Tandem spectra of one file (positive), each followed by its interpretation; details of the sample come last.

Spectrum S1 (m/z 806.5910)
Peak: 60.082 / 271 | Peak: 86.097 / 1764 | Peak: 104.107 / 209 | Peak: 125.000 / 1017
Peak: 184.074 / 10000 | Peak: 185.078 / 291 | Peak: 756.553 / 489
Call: A weak lead: PC 35:1;O2, C43H84NO10P, [M+H]+. tR 374 s.
Fragment ions: 86.097: C5H12N+; 125.000: C2H6O4P+; 756.553: C42H79NO8P+ loss of CH6O2

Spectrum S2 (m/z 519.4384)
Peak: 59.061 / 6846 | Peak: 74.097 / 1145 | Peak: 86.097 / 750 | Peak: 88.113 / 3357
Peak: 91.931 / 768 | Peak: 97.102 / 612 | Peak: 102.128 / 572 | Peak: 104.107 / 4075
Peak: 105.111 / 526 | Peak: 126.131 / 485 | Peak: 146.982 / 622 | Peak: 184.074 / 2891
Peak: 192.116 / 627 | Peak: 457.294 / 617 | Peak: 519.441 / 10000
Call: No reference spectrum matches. Formula: undetermined. Small ions: 104.107 C5H14NO+, 102.128 C6H16N+, 97.102 C7H13+, 88.113 C5H14N+, 86.097 C5H12N+, 74.097 C4H12N+, 59.061 C2H7N2+. Commonly read as 104.107 (choline), though other structures fit. tR 391 s.

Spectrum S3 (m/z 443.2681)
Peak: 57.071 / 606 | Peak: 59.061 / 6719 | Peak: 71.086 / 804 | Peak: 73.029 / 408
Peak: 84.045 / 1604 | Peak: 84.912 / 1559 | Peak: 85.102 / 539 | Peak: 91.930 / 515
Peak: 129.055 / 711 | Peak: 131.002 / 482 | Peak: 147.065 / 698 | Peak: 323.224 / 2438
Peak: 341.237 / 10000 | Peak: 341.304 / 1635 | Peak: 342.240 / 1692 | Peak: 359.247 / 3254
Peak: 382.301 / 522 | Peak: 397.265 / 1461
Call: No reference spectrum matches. Ranked ion formulas (unconfirmed): C21H39N4O4S+ 0.17. Mass differences fit CH2O2 to 397.265. Small ions: 85.102 C6H13+, 84.045 C4H6NO+, 71.086 C5H11+, 59.061 C2H7N2+, 57.071 C4H9+. Commonly read as 84.045 (glutamate or glutamine fragment), though other structures fit. tR 395 s.

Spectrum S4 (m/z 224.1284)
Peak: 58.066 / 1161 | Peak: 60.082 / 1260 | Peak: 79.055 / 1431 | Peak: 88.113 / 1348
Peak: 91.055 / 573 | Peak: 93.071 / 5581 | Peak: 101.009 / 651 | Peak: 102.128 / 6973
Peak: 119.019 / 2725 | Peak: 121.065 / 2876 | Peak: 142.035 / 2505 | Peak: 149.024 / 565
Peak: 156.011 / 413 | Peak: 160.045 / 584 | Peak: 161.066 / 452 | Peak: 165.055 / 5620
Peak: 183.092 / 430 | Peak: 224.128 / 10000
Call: The ion is C12H18NO3+. tR 381 s.
Fragment ions: 58.066: C3H8N+ loss of C9H10O3; 60.082: C3H10N+ loss of C9H8O3; 79.055: C6H7+ loss of C6H11NO3; 88.113: C5H14N+ loss of C7H4O3; 91.055: C7H7+ loss of C5H11NO3; 93.071: C7H9+ loss of C5H9NO3; 121.065: C8H9O+ loss of C4H9NO2; 165.055: C9H9O3+ loss of C3H9N; 224.128: C12H18NO3+ (precursor)

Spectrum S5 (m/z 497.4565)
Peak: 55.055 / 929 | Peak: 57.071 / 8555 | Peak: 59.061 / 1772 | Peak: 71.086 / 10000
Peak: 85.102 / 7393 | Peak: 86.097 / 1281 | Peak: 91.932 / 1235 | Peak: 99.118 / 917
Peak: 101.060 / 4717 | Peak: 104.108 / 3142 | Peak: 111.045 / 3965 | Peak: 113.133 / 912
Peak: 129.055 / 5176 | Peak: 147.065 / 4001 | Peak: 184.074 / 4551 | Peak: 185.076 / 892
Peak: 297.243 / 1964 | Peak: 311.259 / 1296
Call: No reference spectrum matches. Formula: undetermined. Small ions: 113.133 C8H17+, 104.108 C5H14NO+, 99.118 C7H15+, 86.097 C5H12N+, 85.102 C6H13+, 71.086 C5H11+, 59.061 C2H7N2+, 57.071 C4H9+, 55.055 C4H7+. Commonly read as 104.108 (choline), though other structures fit. tR 392 s.

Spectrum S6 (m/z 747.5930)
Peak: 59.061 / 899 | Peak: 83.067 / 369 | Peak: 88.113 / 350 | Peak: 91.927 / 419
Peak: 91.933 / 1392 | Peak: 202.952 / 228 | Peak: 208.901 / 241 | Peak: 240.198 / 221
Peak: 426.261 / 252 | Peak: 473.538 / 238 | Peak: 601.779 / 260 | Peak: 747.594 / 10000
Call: Tentative composition C42H84O8P+. This scan alone may not settle the call. tR 394 s.

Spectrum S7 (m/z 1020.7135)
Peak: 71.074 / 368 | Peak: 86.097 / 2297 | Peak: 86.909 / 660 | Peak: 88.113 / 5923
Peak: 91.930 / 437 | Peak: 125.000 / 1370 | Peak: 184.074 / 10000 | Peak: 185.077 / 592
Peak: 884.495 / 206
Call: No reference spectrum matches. Formula: undetermined. Small ions: 88.113 C5H14N+, 86.097 C5H12N+. tR 391 s.

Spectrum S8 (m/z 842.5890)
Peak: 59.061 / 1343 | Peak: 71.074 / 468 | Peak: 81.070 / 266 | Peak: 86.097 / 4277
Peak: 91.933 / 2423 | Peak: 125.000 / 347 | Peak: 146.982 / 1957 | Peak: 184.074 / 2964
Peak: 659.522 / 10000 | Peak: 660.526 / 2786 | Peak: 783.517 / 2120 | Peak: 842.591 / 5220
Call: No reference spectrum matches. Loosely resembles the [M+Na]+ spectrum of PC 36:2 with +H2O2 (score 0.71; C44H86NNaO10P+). Formula: undetermined. Mass differences fit C3H9N to 783.517. Small ions: 86.097 C5H12N+, 59.061 C2H7N2+. tR 391 s.

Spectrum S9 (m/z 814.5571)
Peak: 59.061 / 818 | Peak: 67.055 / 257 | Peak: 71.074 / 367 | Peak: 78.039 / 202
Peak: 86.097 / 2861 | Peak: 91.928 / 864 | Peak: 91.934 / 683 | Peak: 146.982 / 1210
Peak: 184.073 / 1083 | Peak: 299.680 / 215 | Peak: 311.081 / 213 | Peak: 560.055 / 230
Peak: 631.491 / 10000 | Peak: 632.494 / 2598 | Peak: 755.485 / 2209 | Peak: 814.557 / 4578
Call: Likely the lipid PC 34:1;O2 (C42H82NO10P, [M+Na]+). tR 391 s.
Fragment ions: 86.097: C5H12N+; 146.982: C2H5NaO4P+; 755.485: C39H73NaO10P+ loss of C3H9N; 814.557: C42H82NNaO10P+ (precursor)

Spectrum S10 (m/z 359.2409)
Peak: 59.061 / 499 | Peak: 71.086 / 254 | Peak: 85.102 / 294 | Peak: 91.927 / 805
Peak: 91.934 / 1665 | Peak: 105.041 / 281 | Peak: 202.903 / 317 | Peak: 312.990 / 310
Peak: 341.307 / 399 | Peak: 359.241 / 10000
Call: The ion is C17H36NaO6+. Another ion of the same compound would help confirm this. tR 390 s.

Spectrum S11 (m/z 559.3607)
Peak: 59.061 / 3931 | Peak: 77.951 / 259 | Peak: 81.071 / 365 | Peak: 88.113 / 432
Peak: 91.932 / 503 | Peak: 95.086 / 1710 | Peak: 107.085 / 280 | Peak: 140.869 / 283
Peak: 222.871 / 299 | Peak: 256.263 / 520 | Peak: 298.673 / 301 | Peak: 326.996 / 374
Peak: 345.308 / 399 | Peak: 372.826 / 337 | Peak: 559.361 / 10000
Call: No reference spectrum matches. Formula: undetermined. Small ions: 95.086 C7H11+, 88.113 C5H14N+, 81.071 C6H9+, 59.061 C2H7N2+. tR 393 s.

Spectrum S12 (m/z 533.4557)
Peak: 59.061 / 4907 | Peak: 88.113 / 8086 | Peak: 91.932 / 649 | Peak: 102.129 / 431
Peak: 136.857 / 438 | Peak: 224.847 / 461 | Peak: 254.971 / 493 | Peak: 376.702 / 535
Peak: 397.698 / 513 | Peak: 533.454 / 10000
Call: The ion is C32H62NaO4+. Another ion of the same compound would help confirm this. Much of the strong signal is not assigned to this ion. tR 377 s.

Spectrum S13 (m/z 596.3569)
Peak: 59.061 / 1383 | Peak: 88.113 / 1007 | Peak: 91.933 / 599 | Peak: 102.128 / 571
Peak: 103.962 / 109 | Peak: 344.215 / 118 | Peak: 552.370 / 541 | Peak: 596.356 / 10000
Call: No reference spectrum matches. Formula: undetermined. Mass differences fit CO2 to 552.370. Small ions: 102.128 C6H16N+, 88.113 C5H14N+, 59.061 C2H7N2+. tR 386 s.

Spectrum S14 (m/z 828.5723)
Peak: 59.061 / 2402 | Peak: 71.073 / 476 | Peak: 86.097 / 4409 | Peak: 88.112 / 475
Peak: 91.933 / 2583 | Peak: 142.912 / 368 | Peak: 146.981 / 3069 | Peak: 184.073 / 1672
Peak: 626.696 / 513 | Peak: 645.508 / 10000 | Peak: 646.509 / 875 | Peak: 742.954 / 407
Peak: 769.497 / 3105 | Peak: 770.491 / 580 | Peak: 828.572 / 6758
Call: A weak lead: PC 35:1;O2, C43H84NO10P, [M+Na]+. tR 391 s.
Fragment ions: 86.097: C5H12N+; 88.112: C5H14N+; 146.981: C2H5NaO4P+; 769.497: C40H75NaO10P+ loss of C3H9N; 770.491: C39H74NNaO10P+ loss of C4H10; 828.572: C43H84NNaO10P+ (precursor)

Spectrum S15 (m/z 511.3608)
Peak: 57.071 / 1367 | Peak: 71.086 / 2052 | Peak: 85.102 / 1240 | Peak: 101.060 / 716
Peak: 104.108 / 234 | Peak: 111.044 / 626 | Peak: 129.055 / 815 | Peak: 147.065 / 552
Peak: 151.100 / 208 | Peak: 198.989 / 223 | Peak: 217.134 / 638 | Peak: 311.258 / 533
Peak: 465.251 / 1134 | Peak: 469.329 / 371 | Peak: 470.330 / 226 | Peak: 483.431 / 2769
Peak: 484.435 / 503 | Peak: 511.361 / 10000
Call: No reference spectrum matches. Formula: undetermined. Small ions: 104.108 C5H14NO+, 85.102 C6H13+, 71.086 C5H11+, 57.071 C4H9+. tR 397 s.

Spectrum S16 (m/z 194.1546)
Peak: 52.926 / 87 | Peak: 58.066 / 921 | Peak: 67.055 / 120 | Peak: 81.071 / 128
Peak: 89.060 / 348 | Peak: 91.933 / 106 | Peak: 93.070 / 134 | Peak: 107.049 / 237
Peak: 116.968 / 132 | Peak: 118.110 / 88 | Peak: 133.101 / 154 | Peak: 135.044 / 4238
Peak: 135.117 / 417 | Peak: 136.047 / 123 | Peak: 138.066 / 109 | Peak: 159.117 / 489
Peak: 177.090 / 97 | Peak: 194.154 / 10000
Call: C12H20NO+; most likely C12H19NO as [M+H]+. No structure assigned. tR 378 s.

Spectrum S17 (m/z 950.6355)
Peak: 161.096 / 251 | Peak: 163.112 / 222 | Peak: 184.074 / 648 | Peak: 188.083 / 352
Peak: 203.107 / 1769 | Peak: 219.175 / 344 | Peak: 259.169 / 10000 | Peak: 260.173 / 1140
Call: Tentative composition C56H88NO11+. tR 393 s.
Fragment ions: 203.107: C13H15O2+; 259.169: C17H23O2+

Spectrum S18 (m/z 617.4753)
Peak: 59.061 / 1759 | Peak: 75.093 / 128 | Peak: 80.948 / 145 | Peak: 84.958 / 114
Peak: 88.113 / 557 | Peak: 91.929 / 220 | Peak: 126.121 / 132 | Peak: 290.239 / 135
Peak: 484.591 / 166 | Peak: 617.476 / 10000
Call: Tentative composition C36H66NaO6+. This scan alone may not settle the call. tR 393 s.

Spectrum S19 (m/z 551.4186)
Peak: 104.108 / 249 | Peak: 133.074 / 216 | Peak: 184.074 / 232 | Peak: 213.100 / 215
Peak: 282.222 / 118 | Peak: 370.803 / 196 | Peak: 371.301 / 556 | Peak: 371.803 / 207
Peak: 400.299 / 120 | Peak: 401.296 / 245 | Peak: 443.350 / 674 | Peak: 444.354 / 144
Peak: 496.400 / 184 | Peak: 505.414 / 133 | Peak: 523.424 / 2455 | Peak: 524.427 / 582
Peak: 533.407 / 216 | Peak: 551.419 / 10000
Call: Tentative composition C28H60N2O6P+. tR 398 s.
Fragment ions: 104.108: C5H14NO+; 213.100: C6H18N2O4P+; 505.414: C27H58N2O4P+ loss of CH2O2; 523.424: C27H60N2O5P+ loss of CO; 533.407: C28H58N2O5P+ loss of H2O; 551.419: C28H60N2O6P+ (precursor)
Candidates for C28H59N2O6P [M+H]+, with the chance of each: CCCCCCCCCCCCCCCCCC(=O)NCC(COP(=O)([O-])OCC[N+](C)(C)C)OCC, p=16%; not listed, p=84%

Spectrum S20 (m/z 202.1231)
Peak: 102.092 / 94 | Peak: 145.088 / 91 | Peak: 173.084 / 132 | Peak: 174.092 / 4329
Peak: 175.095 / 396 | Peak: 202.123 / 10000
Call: [M+H]+ of C13H15NO; best candidate, uncertain: 6-ethoxy-2,4-dimethylquinoline, CCOc1ccc2nc(C)cc(C)c2c1. tR 373 s.
Fragment ions: 174.092: C11H12NO+ loss of C2H4; 202.123: C13H16NO+ (precursor)
Candidates for C13H15NO [M+H]+, with the chance of each: 6-ethoxy-2,4-dimethylquinoline, CCOc1ccc2nc(C)cc(C)c2c1, p=66%; not listed, p=34%

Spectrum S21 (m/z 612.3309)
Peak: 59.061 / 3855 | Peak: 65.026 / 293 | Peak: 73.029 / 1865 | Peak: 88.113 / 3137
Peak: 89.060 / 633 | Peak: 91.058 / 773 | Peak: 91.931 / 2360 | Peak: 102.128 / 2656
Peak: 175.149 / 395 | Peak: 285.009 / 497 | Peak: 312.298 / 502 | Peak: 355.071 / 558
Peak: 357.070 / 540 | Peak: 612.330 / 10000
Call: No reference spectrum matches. Formula: undetermined. Small ions: 102.128 C6H16N+, 89.060 C4H9O2+, 88.113 C5H14N+, 73.029 C3H5O2+, 59.061 C2H7N2+. Commonly read as 89.060 (polyethylene glycol unit), though other structures fit. tR 388 s.

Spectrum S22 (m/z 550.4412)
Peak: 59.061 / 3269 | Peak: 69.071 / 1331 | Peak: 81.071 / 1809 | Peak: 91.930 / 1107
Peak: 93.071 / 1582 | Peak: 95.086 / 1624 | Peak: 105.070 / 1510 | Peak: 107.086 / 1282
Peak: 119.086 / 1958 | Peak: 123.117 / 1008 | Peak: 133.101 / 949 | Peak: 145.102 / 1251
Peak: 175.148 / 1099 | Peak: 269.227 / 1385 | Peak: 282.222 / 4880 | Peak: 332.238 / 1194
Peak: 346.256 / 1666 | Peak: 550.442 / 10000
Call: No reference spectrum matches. Formula: undetermined. Small ions: 123.117 C9H15+, 119.086 C9H11+, 107.086 C8H11+, 105.070 C8H9+, 95.086 C7H11+, 93.071 C7H9+, 81.071 C6H9+, 69.071 C5H9+, 59.061 C2H7N2+. tR 393 s.

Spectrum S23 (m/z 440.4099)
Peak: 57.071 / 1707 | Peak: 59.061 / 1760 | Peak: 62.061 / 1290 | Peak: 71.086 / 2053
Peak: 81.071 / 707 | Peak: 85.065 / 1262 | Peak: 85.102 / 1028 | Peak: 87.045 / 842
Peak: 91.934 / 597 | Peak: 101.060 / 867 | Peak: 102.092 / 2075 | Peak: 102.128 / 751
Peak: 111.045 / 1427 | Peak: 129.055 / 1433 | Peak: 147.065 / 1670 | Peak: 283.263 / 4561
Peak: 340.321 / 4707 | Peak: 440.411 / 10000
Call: Tentative composition C27H54NO3+. tR 392 s.
Fragment ions: 57.071: C4H9+; 62.061: C2H8NO+; 71.086: C5H11+; 81.071: C6H9+; 85.065: C5H9O+; 85.102: C6H13+; 87.045: C4H7O2+; 101.060: C5H9O2+; 102.092: C5H12NO+; 102.128: C6H16N+; 111.045: C6H7O2+; 129.055: C6H9O3+; 283.263: C18H35O2+ loss of C9H19NO; 340.321: C21H42NO2+ loss of C6H12O; 440.411: C27H54NO3+ (precursor)

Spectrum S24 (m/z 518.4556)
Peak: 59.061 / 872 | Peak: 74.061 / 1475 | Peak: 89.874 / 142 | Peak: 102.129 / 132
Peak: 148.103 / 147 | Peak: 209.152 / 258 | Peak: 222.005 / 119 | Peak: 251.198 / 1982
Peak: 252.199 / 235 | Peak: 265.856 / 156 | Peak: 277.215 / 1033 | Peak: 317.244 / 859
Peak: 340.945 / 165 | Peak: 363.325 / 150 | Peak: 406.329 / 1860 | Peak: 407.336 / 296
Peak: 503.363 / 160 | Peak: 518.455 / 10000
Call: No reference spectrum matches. Formula: undetermined. Small ions: 102.129 C6H16N+, 74.061 C3H8NO+, 59.061 C2H7N2+. tR 372 s.

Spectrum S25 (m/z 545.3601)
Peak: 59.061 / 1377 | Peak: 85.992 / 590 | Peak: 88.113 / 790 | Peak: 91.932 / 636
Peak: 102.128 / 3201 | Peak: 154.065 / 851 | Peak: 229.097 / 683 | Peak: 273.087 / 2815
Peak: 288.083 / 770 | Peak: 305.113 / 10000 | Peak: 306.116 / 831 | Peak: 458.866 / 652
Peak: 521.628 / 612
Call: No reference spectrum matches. Formula: undetermined. Small ions: 102.128 C6H16N+, 88.113 C5H14N+, 59.061 C2H7N2+. tR 383 s.

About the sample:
Organism: Homo sapiens
Instrument: Q-Exactive
Study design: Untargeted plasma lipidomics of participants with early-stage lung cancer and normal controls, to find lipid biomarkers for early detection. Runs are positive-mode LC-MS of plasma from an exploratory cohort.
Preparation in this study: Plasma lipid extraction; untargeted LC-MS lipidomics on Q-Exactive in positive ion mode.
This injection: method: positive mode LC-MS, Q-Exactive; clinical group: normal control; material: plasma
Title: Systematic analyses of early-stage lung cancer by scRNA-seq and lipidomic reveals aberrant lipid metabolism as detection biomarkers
